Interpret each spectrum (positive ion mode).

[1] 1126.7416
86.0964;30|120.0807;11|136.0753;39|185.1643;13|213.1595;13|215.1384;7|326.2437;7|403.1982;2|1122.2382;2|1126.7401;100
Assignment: Fragments with one fitting formula: 120.0807 C8H10N+, 86.0964 C5H12N+. No formula scored well. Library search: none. tR 8.1 min.

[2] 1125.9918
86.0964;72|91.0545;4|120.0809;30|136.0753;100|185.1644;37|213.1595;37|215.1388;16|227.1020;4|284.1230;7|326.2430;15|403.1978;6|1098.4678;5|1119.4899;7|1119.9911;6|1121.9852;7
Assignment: Fragments with one fitting formula: 120.0809 C8H10N+, 86.0964 C5H12N+. No formula scored well. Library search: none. tR 8.2 min.

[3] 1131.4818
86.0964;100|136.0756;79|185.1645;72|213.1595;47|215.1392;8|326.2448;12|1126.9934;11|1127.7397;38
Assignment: Fragments with one fitting formula: 136.0756 C8H10NO+, 86.0964 C5H12N+. No formula scored well. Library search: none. tR 8.2 min.

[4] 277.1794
81.0695;19 (C6H9+ loss of C11H16O3)|125.0599;4 (C7H9O2+ loss of C10H16O)|137.0594;100 (C8H9O2+ loss of C9H16O)|277.1803;20 (precursor)
Assignment: C17H25O3+; most likely C17H24O3 as [M+H]+. No structure assigned. tR 11.7 min.
Ranked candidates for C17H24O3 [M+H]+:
- shogaol, CCCCCC=CC(=O)CCc1ccc(O)c(OC)c1 32%
- 1-(3-hydroxy-4-methoxyphenyl)dec-3-en-5-one, CCCCCC(=O)C=CCCc1ccc(OC)c(O)c1 6%
- 10-(4-hydroxy-3-methoxyphenyl)dec-4-en-3-one, CCC(=O)C=CCCCCCc1ccc(O)c(OC)c1 4%
- 10-(3-hydroxy-4-methoxyphenyl)dec-6-en-5-one, CCCCC(=O)C=CCCCc1ccc(OC)c(O)c1 4%
- 1-(4-hydroxy-3-methoxyphenyl)dec-8-en-3-one, CC=CCCCCC(=O)CCc1ccc(O)c(OC)c1 4%
- other 50%

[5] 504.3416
104.1068;92 (C5H14NO+)|146.9818;20 (C2H5NaO4P+)|361.2752;4|445.2691;34 (C21H43NaO6P+ loss of C3H9N)|504.3418;100 (precursor)
Assignment: A weak lead: LPC O-16:0, C24H52NO6P, [M+Na]+. tR 12.9 min.

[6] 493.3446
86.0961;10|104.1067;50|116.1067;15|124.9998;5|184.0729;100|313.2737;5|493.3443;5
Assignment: Fragments with one fitting formula: 104.1067 C5H14NO+, 86.0961 C5H12N+. No formula scored well. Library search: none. tR 13.0 min.

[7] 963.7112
104.1066;63 (C5H14NO+)|184.0726;5|482.3597;100|483.3633;26|963.7111;44 (precursor)
Assignment: Ion formula probably C48H105N2O12P2+. Class: Glycerophospholipids. tR 13.1 min.

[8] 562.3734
104.1066;100 (C5H14NO+)|132.1016;21 (C6H14NO2+)|562.3722;38 (precursor)
Assignment: [M+H]+ of C32H51NO7; a weak lead is LDGCC 22:6, CCC=CCC=CCC=CCC=CCC=CCC=CCCC(=O)OCC(O)COC(OCC[N+](C)(C)C)C(=O)[O-] or something close to it. Class: Glycerolipids. tR 13.2 min.
Ranked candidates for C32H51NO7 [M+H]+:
- LDGCC 22:6, CCC=CCC=CCC=CCC=CCC=CCC=CCCC(=O)OCC(O)COC(OCC[N+](C)(C)C)C(=O)[O-] 67%
- CCC=CCC=CCC=CCC=CCC=CCC=CCCC(=O)OC(CO)COC(OCC[N+](C)(C)C)C(=O)[O-] (in silico) 3%
- other 30%

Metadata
Organism or sample type: Orbicella faveolata
MS platform: impact II
Preparation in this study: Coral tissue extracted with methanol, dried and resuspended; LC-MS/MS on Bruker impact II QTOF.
Health: healthy (SCTLD absent)
Time: Fall
Material: coral tissue extract
Setting: ECA
Title: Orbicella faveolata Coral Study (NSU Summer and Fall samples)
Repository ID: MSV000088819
